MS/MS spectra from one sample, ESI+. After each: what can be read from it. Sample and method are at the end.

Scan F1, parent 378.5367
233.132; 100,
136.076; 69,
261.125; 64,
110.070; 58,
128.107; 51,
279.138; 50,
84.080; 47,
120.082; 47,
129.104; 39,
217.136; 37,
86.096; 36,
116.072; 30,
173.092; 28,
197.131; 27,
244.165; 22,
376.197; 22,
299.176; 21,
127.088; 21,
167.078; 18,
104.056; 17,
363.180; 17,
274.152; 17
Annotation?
By mass alone: 129.104 C6H13N2O+, 120.082 C8H10N+, 116.072 C5H10NO2+, 86.096 C5H12N+, 84.080 C5H10N+. tR 2.1 min.

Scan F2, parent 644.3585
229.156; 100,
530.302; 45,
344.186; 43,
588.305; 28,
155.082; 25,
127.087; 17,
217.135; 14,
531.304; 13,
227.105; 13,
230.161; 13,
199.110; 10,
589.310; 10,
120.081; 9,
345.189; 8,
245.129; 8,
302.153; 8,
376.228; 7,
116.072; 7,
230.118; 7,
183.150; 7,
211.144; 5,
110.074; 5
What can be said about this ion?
By mass alone: 116.072 C5H10NO2+. tR 2.7 min.

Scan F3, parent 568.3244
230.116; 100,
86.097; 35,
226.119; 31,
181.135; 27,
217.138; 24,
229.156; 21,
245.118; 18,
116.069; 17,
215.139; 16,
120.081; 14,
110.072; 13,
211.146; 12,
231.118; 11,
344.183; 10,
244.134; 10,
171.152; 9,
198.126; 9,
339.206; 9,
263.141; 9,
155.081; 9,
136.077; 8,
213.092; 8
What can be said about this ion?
By mass alone: 86.097 C5H12N+. tR 2.7 min.

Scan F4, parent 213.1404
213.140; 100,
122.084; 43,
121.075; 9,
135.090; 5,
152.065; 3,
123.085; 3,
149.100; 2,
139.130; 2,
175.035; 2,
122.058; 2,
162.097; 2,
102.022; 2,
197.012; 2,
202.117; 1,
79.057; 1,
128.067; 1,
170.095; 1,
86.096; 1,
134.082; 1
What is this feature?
C14H17N2+; most likely C14H16N2 as [M+H]+. No structure assigned. A better scan would help confirm this. Confidence 0.87. tR 3.6 min.
Peaks: 121.075 = C7H9N2+ (loss of C7H8); 213.140 = C14H17N2+ (precursor)

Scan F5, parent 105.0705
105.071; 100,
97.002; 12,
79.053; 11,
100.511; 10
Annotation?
Ion formula C8H9+; adduct and structure open. A better scan would help confirm this. tR 6.6 min.

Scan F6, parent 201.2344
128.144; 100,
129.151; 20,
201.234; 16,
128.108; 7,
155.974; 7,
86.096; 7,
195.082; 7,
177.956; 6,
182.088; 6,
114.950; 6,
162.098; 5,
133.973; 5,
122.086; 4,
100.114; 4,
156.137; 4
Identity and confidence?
C12H29N2+; most likely C12H28N2 as [M+H]+. No structure assigned. Likely class: Organonitrogen compounds. A better scan would help confirm this. Confidence 0.89. tR 10.0 min.
Possible structures for C12H28N2 [M+H]+ (probability): N,N,N',N'-tetraethylbutane-1,4-diamine, CCN(CC)CCCCN(CC)CC (0.12); something else (0.88)
Peaks: 86.096 = C5H12N+; 128.144 = C8H18N+ (loss of C4H11N); 201.234 = C12H29N2+ (precursor)

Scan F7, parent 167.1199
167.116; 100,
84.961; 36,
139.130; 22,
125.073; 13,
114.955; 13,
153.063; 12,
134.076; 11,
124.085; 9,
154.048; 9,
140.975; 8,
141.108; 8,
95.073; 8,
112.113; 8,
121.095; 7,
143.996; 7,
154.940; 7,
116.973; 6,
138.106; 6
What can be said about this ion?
Neutral losses: C3H6 to 125.073. By mass alone: 112.113 C7H14N+. tR 11.3 min.

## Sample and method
Organism or sample type: Escherichia coli
MS platform: maXis 4G
Study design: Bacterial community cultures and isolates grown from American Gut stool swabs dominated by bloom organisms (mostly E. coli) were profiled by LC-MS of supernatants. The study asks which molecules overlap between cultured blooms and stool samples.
Extract: solid-phase extraction, methanol eluate
Medium: tryptic soy broth
Material: culture supernatant
Data set: AMG Bloom Attack
